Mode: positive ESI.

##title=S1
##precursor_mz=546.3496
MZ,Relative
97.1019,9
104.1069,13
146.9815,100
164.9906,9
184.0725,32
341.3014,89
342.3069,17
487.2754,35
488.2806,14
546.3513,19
Probably LPC 18:0, C26H54NO7P, as [M+Na]+. Retention time: 429 s.

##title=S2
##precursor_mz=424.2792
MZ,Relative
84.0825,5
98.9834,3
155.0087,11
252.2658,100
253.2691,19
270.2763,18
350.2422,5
Ion formula probably C20H43NO6P+. A better scan would help confirm this. Retention time: 385 s.

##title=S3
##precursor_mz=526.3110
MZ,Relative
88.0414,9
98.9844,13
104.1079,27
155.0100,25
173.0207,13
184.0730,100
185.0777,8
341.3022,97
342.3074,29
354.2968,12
Tentatively the lipid LPS 18:0 (C24H48NO9P, [M+H]+). Retention time: 452 s.
Peak assignments: 98.9844: H4O4P+; 104.1079: C5H14NO+; 155.0100: C3H8O5P+; 173.0207: C3H10O6P+; 184.0730: C5H15NO4P+

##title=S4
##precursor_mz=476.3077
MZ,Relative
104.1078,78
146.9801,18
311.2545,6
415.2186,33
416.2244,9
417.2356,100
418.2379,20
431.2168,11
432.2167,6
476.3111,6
The ion is C22H48NNaO6P+. A better scan would help confirm this. Retention time: 369 s.

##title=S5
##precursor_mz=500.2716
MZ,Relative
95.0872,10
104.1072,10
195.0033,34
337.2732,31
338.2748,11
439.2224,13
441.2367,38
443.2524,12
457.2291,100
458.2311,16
The ion is C23H44NNaO7P+. Retention time: 381 s.
Peak assignments: 104.1072: C5H14NO+; 195.0033: C3H9NaO6P+; 439.2224: C21H37NaO6P+ (C2H7NO lost); 441.2367: C21H39NaO6P+ (C2H5NO lost); 443.2524: C21H41NaO6P+ (C2H3NO lost)

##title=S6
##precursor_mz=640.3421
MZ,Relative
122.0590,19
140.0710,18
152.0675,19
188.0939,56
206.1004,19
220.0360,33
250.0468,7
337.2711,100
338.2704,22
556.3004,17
The ion is C29H55NO12P+. A better scan would help confirm this. Retention time: 373 s.

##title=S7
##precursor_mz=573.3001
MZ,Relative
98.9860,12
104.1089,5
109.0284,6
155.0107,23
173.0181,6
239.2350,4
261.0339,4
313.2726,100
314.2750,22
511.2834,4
Probably LPI 16:0, C25H49O12P, as [M+H]+. Retention time: 421 s.
Peak assignments: 109.0284: C6H5O2+; 155.0107: C3H8O5P+; 313.2726: C19H37O3+

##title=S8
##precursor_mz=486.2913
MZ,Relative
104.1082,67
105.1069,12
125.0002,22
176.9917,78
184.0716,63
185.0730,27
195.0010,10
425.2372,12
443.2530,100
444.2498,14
Tentatively the lipid LPE O-18:2 (C23H46NO6P, [M+Na]+). Retention time: 412 s.
Peak assignments: 104.1082: C5H14NO+; 176.9917: C3H7NaO5P+; 443.2530: C21H41NaO6P+ (C2H5N lost); 444.2498: C20H40NNaO6P+ (C3H6 lost)

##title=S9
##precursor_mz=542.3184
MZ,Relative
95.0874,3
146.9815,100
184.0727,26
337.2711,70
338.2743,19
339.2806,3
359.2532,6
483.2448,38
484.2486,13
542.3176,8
Ion C26H50NNaO7P+, likely [M+Na]+ of C26H50NO7P; structure open. Retention time: 378 s.
Peak assignments: 146.9815: C2H5NaO4P+; 337.2711: C19H38NaO3+; 542.3176: C26H50NNaO7P+ (precursor)

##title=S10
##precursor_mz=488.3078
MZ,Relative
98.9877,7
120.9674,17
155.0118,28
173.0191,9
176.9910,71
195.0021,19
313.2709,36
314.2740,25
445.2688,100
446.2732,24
Probably LPE O-18:1, C23H48NO6P, as [M+Na]+. Retention time: 444 s.
Peak assignments: 195.0021: C3H9NaO6P+; 445.2688: C21H43NaO6P+ (C2H5N lost)

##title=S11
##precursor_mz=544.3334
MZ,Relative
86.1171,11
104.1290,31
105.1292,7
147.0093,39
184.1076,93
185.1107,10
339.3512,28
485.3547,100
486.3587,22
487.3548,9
Ion formula probably C26H52NNaO7P+. A better scan would help confirm this. Much of the strong signal is not assigned to this ion. Retention time: 403 s.

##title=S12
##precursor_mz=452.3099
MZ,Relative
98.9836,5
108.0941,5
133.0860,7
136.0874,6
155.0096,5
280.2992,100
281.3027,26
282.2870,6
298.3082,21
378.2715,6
Tentatively the lipid LPE O-17:1 (C22H46NO6P, [M+H]+). A better scan would help confirm this. Retention time: 418 s.
Peak assignments: 98.9836: H4O4P+; 280.2992: C19H38N+ (C3H9O6P lost)

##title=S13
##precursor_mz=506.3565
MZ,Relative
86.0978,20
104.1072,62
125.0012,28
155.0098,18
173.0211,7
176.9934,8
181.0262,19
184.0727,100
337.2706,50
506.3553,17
Tentatively the lipid LPE O-21:2 (C26H52NO6P, [M+H]+). Retention time: 420 s.
Peak assignments: 104.1072: C5H14NO+; 125.0012: C2H6O4P+; 155.0098: C3H8O5P+; 173.0211: C3H10O6P+; 181.0262: C5H10O5P+; 184.0727: C5H15NO4P+

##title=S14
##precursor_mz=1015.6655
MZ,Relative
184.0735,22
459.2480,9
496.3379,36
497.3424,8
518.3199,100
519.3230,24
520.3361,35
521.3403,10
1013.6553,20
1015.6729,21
Ion formula probably C50H101N2O14P2+. Another ion of the same compound would help confirm this. Retention time: 390 s.
Peak assignments: 184.0735: C5H15NO4P+; 1015.6729: C50H101N2O14P2+ (precursor)

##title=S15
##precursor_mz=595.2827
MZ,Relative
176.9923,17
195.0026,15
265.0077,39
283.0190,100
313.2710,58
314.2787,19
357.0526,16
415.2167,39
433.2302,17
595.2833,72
Probably LPI 16:0, C25H49O12P, as [M+Na]+. Retention time: 415 s.
Peak assignments: 176.9923: C3H7NaO5P+; 195.0026: C3H9NaO6P+; 265.0077: C6H11NaO8P+; 283.0190: C6H13NaO9P+; 595.2833: C25H49NaO12P+ (precursor)

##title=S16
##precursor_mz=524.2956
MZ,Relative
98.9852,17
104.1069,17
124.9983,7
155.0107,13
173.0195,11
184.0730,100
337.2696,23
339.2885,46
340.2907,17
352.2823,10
Probably LPS 18:1, C24H46NO9P, as [M+H]+. A better scan would help confirm this. Retention time: 422 s.
Peak assignments: 98.9852: H4O4P+; 104.1069: C5H14NO+; 155.0107: C3H8O5P+; 184.0730: C5H15NO4P+; 339.2885: C21H39O3+ (C3H8NO6P lost)

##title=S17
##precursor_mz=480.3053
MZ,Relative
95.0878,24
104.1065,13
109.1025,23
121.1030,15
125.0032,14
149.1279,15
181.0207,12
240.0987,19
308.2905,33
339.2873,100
The ion is C23H47NO7P+. Retention time: 399 s.

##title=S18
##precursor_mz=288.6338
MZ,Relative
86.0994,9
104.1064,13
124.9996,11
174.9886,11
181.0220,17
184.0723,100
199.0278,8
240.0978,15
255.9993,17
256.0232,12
Formula: undetermined. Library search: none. Retention time: 383 s.

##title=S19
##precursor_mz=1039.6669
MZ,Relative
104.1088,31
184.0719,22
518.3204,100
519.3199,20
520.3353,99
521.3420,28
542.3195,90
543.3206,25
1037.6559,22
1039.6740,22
Ion formula probably C52H101N2O14P2+. A better scan would help confirm this. Much of the strong signal is not assigned to this ion. Retention time: 388 s.

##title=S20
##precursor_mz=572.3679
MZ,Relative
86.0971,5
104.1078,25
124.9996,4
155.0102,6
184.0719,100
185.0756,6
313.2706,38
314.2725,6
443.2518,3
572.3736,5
The ion is C30H55NO7P+. Retention time: 411 s.

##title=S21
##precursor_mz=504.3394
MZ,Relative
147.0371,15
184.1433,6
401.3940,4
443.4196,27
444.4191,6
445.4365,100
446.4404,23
The ion is C24H52NNaO6P+. A better scan would help confirm this. Much of the strong signal is not assigned to this ion. Retention time: 405 s.

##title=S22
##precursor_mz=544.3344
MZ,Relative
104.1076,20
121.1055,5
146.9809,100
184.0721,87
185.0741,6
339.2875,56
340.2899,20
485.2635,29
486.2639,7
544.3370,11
The ion is C26H52NNaO7P+. Retention time: 401 s.
Peak assignments: 104.1076: C5H14NO+; 339.2875: C19H40NaO3+; 485.2635: C23H43NaO7P+ (C3H9N lost); 544.3370: C26H52NNaO7P+ (precursor)

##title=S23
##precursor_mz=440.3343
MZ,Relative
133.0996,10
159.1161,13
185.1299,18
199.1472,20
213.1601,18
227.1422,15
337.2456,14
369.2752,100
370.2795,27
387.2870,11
The ion is C25H46NO5+. A better scan would help confirm this. Retention time: 367 s.

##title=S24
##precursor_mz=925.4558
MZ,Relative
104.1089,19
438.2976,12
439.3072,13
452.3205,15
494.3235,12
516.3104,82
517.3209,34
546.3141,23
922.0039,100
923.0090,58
Formula: undetermined. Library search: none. Retention time: 375 s.

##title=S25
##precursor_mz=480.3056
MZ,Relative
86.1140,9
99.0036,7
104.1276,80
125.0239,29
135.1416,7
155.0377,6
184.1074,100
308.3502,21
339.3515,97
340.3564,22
The ion is C23H47NO7P+. A better scan would help confirm this. Much of the strong signal is not assigned to this ion. Retention time: 402 s.

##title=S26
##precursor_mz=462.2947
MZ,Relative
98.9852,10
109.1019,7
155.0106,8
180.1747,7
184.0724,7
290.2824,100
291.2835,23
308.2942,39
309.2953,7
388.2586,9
The ion is C23H45NO6P+. Retention time: 391 s.

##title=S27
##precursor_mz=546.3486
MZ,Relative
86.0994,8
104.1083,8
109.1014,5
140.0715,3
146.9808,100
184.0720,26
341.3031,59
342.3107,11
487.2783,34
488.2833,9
The ion is C26H54NNaO7P+. Retention time: 427 s.

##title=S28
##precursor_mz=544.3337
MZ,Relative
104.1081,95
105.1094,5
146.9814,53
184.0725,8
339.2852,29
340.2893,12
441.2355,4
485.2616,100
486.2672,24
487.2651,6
The ion is C26H52NNaO7P+. Retention time: 408 s.
Peak assignments: 104.1081: C5H14NO+; 146.9814: C2H5NaO4P+

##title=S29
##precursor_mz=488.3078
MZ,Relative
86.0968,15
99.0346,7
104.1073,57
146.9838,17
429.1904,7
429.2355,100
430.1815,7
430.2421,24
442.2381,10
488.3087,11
The ion is C23H48NNaO6P+. Another ion of the same compound would help confirm this. Retention time: 390 s.

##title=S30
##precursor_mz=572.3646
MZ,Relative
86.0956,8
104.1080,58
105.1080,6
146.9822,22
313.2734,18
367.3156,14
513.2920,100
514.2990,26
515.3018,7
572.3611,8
The ion is C28H56NNaO7P+. Retention time: 444 s.

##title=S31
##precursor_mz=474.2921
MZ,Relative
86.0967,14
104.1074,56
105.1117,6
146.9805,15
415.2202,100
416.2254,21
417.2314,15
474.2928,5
Ion formula probably C22H46NNaO6P+. A better scan would help confirm this. Retention time: 371 s.

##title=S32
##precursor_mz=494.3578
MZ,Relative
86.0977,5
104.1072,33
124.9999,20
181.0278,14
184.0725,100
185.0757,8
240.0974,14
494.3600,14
The ion is C25H53NO6P+. Retention time: 426 s.

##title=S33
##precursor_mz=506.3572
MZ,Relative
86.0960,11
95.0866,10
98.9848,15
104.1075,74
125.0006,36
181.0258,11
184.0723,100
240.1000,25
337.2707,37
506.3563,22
The ion is C26H53NO6P+. Retention time: 419 s.
Peak assignments: 86.0960: C5H12N+; 95.0866: C7H11+; 98.9848: H4O4P+; 104.1075: C5H14NO+; 125.0006: C2H6O4P+; 181.0258: C5H10O5P+; 240.1000: C8H19NO5P+; 506.3563: C26H53NO6P+ (precursor)

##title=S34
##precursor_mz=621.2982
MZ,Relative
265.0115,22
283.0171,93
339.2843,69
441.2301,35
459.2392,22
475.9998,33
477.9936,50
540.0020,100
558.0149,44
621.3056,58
Ion formula probably C27H51NaO12P+. A better scan would help confirm this. Retention time: 425 s.

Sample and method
Organism or sample type: Mus musculus
Acquired on: maXis 4G
Study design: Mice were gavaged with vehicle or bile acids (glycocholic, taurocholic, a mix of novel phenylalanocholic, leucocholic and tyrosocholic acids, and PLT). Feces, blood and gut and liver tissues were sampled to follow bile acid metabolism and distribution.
Treatment: vehicle
Extract: methanol-water (7:3)
Material: stomach
Data set: Bile acids gavage experiment
